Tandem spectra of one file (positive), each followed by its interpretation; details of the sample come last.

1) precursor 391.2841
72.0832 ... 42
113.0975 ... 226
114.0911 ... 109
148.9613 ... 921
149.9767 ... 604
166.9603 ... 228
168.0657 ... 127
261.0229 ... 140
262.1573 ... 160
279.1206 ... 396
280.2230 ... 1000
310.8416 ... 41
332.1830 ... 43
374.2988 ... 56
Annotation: Best ion formula, uncertain: C24H39O4+. Some main peaks are unassigned, so the spectrum may be mixed. Retention time: 12.4 min.

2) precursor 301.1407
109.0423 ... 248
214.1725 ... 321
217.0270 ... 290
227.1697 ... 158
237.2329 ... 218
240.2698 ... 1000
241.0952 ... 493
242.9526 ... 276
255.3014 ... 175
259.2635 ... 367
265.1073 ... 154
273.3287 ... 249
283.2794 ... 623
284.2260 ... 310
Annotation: The ion is C16H22NaO4+. This ion alone may not settle the call. Some main peaks are unassigned, so the spectrum may be mixed. Retention time: 13.2 min.

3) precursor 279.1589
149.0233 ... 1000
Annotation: Ion C16H23O4+, likely [M+H]+ of C16H22O4; structure open. Likely class: Benzene and substituted derivatives. (p = 0.84). Retention time: 14.5 min.
Candidates for C16H22O4 [M+H]+, with the chance of each: Diisobutyl phthalate, CC(C)COC(=O)c1ccccc1C(=O)OCC(C)C 0.30; Dibutyl phthalate, CCCCOC(=O)c1ccccc1C(=O)OCCCC 0.06; Octyl hydrogen phthalate, CCCCCCCCOC(=O)c1ccccc1C(=O)O 0.06; something else 0.58
Assigned peaks: 149.0233 C8H5O3+

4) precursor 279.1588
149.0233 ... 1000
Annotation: Ion C16H23O4+, likely [M+H]+ of C16H22O4; structure open. Likely class: Benzene and substituted derivatives. (p = 0.82). Retention time: 13.5 min.
Candidates for C16H22O4 [M+H]+, with the chance of each: Dibutyl phthalate, CCCCOC(=O)c1ccccc1C(=O)OCCCC 0.30; Diisobutyl phthalate, CC(C)COC(=O)c1ccccc1C(=O)OCC(C)C 0.06; Octyl hydrogen phthalate, CCCCCCCCOC(=O)c1ccccc1C(=O)O 0.06; something else 0.58
Assigned peaks: 149.0233 C8H5O3+

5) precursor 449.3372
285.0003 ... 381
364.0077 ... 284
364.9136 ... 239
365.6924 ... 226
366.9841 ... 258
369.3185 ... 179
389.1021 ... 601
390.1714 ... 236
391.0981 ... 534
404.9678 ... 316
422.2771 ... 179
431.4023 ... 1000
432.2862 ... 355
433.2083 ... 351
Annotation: Best ion formula, uncertain: C26H45N2O4+. This scan alone may not settle the call. Some main peaks are unassigned, so the spectrum may be mixed. Retention time: 12.4 min.

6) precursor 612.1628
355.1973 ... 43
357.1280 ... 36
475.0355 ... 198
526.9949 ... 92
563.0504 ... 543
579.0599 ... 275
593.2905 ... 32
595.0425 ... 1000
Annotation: Reads as siloxane background ion. This scan alone may not settle the call. (p = 0.93). Retention time: 14.2 min.

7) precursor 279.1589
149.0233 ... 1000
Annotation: Ion C16H23O4+, likely [M+H]+ of C16H22O4; structure open. Likely class: Benzene and substituted derivatives. (p = 0.98). Retention time: 13.1 min.
Candidates for C16H22O4 [M+H]+, with the chance of each: Dibutyl phthalate, CCCCOC(=O)c1ccccc1C(=O)OCCCC 0.30; Diisobutyl phthalate, CC(C)COC(=O)c1ccccc1C(=O)OCC(C)C 0.11; MEHP, CCCCC(CC)COC(=O)c1ccccc1C(=O)O 0.07; Octyl hydrogen phthalate, CCCCCCCCOC(=O)c1ccccc1C(=O)O 0.05; something else 0.47
Assigned peaks: 149.0233 C8H5O3+

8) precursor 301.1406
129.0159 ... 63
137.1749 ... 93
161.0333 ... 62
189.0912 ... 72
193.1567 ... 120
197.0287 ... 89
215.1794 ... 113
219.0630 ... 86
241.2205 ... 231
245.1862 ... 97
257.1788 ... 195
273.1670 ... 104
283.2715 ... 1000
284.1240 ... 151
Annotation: Best ion formula, uncertain: C16H22NaO4+. This scan alone may not settle the call. Some main peaks are unassigned, so the spectrum may be mixed. Retention time: 13.8 min.

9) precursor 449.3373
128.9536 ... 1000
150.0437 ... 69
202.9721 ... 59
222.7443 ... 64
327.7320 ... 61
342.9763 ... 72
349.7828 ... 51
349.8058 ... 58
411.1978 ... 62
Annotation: Best ion formula, uncertain: C26H45N2O4+. This scan alone may not settle the call. Some main peaks are unassigned, so the spectrum may be mixed. Retention time: 14.6 min.

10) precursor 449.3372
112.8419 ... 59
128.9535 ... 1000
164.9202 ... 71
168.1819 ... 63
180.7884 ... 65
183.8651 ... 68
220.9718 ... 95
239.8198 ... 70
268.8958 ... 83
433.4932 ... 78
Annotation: Best ion formula, uncertain: C26H45N2O4+. This scan alone may not settle the call. Some main peaks are unassigned, so the spectrum may be mixed. Retention time: 12.7 min.

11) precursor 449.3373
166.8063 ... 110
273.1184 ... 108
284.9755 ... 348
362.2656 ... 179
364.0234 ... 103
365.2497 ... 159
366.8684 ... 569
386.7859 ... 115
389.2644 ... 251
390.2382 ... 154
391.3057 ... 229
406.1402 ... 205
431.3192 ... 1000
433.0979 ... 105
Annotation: Best ion formula, uncertain: C26H45N2O4+. Some main peaks are unassigned, so the spectrum may be mixed. Retention time: 13.2 min.

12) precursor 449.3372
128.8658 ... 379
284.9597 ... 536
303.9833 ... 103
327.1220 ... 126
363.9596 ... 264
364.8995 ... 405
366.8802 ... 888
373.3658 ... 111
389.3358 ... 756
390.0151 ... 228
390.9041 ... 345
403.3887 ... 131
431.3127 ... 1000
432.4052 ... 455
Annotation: Best ion formula, uncertain: C26H45N2O4+. This scan alone may not settle the call. Some main peaks are unassigned, so the spectrum may be mixed. Retention time: 12.7 min.

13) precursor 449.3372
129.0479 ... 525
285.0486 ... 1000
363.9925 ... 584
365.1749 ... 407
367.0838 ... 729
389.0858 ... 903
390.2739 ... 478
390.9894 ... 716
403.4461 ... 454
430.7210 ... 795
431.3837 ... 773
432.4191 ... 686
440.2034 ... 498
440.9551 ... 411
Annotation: Best ion formula, uncertain: C26H45N2O4+. This scan alone may not settle the call. Some main peaks are unassigned, so the spectrum may be mixed. Retention time: 13.3 min.

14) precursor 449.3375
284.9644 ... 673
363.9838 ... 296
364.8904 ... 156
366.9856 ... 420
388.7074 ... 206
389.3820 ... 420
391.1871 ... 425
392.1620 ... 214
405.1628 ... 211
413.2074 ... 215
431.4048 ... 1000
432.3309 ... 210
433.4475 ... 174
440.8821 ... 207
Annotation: Best ion formula, uncertain: C26H45N2O4+. This scan alone may not settle the call. Some main peaks are unassigned, so the spectrum may be mixed. Retention time: 14.2 min.

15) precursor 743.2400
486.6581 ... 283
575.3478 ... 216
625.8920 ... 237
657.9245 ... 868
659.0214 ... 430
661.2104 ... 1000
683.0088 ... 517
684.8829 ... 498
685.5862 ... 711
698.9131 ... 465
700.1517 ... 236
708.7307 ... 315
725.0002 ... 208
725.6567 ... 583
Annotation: Best ion formula, uncertain: C33H43O19+. Some main peaks are unassigned, so the spectrum may be mixed. Retention time: 12.2 min.

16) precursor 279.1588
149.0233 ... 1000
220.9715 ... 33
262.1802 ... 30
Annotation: Ion C16H23O4+, likely [M+H]+ of C16H22O4; structure open. Likely class: Benzene and substituted derivatives. (p = 0.98). Retention time: 13.3 min.
Candidates for C16H22O4 [M+H]+, with the chance of each: Dibutyl phthalate, CCCCOC(=O)c1ccccc1C(=O)OCCCC 0.30; Diisobutyl phthalate, CC(C)COC(=O)c1ccccc1C(=O)OCC(C)C 0.11; MEHP, CCCCC(CC)COC(=O)c1ccccc1C(=O)O 0.07; Octyl hydrogen phthalate, CCCCCCCCOC(=O)c1ccccc1C(=O)O 0.05; something else 0.47
Assigned peaks: 149.0233 C8H5O3+

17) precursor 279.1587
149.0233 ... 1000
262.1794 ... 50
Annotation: Ion C16H23O4+, likely [M+H]+ of C16H22O4; structure open. Likely class: Benzene and substituted derivatives. (p = 0.89). Retention time: 12.5 min.
Candidates for C16H22O4 [M+H]+, with the chance of each: Dibutyl phthalate, CCCCOC(=O)c1ccccc1C(=O)OCCCC 0.30; Diisobutyl phthalate, CC(C)COC(=O)c1ccccc1C(=O)OCC(C)C 0.07; Octyl hydrogen phthalate, CCCCCCCCOC(=O)c1ccccc1C(=O)O 0.06; something else 0.57
Assigned peaks: 149.0233 C8H5O3+

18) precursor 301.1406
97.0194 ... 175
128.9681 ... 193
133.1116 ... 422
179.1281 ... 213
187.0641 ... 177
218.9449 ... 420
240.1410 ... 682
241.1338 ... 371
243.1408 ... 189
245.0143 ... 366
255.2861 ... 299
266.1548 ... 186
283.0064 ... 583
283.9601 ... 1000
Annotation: The ion is C16H22NaO4+. This ion alone may not settle the call. Some main peaks are unassigned, so the spectrum may be mixed. Retention time: 12.9 min.

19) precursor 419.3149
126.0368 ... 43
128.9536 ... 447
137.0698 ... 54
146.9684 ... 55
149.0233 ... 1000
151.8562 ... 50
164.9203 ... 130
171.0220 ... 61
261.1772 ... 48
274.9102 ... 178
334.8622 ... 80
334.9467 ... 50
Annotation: Best ion formula, uncertain: C26H43O4+. Likely class: Benzene and substituted derivatives. (p = 0.70). Retention time: 13.6 min.
Assigned peaks: 149.0233 C8H5O3+

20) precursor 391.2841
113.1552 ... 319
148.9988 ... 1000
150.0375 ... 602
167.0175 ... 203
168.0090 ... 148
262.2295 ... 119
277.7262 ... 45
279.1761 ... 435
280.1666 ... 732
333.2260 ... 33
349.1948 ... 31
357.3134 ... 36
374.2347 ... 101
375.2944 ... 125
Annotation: Best ion formula, uncertain: C24H39O4+. This scan alone may not settle the call. Some main peaks are unassigned, so the spectrum may be mixed. Retention time: 12.8 min.

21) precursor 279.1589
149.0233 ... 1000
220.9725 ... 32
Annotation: Ion C16H23O4+, likely [M+H]+ of C16H22O4; structure open. Likely class: Benzene and substituted derivatives. This scan alone may not settle the call. (p = 0.84). Retention time: 14.1 min.
Candidates for C16H22O4 [M+H]+, with the chance of each: Diisobutyl phthalate, CC(C)COC(=O)c1ccccc1C(=O)OCC(C)C 0.27; Dibutyl phthalate, CCCCOC(=O)c1ccccc1C(=O)OCCCC 0.07; Octyl hydrogen phthalate, CCCCCCCCOC(=O)c1ccccc1C(=O)O 0.06; something else 0.60
Assigned peaks: 149.0233 C8H5O3+

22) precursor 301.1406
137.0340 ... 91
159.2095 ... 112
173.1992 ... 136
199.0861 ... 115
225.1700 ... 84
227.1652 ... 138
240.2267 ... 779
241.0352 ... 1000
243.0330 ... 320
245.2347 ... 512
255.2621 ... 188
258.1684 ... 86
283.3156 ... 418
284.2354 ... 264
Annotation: The ion is C16H22NaO4+. This ion alone may not settle the call. Some main peaks are unassigned, so the spectrum may be mixed. Retention time: 14.0 min.

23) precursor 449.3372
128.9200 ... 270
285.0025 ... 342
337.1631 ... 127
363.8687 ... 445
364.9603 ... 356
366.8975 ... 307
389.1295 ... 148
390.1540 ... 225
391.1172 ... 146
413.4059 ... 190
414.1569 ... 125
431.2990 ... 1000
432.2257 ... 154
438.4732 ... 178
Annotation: Best ion formula, uncertain: C26H45N2O4+. This scan alone may not settle the call. Some main peaks are unassigned, so the spectrum may be mixed. Retention time: 13.7 min.

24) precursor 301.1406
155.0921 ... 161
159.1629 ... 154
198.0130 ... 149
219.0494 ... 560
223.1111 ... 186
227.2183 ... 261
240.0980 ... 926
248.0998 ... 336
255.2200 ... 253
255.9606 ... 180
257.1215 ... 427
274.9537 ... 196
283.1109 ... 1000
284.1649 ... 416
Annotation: Best ion formula, uncertain: C16H22NaO4+. This scan alone may not settle the call. Some main peaks are unassigned, so the spectrum may be mixed. Retention time: 12.7 min.

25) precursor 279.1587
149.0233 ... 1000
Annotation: Ion C16H23O4+, likely [M+H]+ of C16H22O4; structure open. Likely class: Benzene and substituted derivatives. (p = 0.84). Retention time: 13.9 min.
Candidates for C16H22O4 [M+H]+, with the chance of each: Dibutyl phthalate, CCCCOC(=O)c1ccccc1C(=O)OCCCC 0.30; Octyl hydrogen phthalate, CCCCCCCCOC(=O)c1ccccc1C(=O)O 0.06; Diisobutyl phthalate, CC(C)COC(=O)c1ccccc1C(=O)OCC(C)C 0.06; something else 0.58
Assigned peaks: 149.0233 C8H5O3+

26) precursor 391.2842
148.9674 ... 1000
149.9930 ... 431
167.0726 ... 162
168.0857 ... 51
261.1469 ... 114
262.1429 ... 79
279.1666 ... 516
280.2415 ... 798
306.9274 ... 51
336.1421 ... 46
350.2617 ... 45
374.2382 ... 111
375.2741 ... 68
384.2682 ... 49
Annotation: The ion is C24H39O4+. This scan alone may not settle the call. Some main peaks are unassigned, so the spectrum may be mixed. Retention time: 14.2 min.

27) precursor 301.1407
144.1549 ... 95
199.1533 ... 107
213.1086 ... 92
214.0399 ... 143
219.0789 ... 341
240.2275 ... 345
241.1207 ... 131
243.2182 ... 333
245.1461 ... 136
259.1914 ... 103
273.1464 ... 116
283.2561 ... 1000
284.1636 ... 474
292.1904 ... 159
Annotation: Best ion formula, uncertain: C16H22NaO4+. This scan alone may not settle the call. Some main peaks are unassigned, so the spectrum may be mixed. Retention time: 14.6 min.

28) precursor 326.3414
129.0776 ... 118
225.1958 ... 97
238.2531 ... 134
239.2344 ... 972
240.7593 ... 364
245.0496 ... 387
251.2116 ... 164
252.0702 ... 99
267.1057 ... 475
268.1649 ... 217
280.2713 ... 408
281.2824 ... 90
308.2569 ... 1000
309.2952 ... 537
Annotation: Best ion formula, uncertain: C21H44NO+. Some main peaks are unassigned, so the spectrum may be mixed. Retention time: 12.7 min.

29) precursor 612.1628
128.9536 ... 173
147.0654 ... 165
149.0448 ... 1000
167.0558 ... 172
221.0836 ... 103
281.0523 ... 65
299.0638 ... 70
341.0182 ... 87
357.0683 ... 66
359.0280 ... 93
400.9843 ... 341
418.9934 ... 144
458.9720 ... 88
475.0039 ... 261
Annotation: Reads as siloxane background ion. (p = 0.95). Retention time: 14.2 min.

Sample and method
Mass spectrometer: LTQ Velos ETD
Study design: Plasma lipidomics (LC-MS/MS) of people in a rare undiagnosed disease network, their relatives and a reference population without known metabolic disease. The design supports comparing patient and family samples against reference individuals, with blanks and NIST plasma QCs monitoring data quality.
Run type: blank
Method: LC-MS/MS lipidomics positive mode
Title: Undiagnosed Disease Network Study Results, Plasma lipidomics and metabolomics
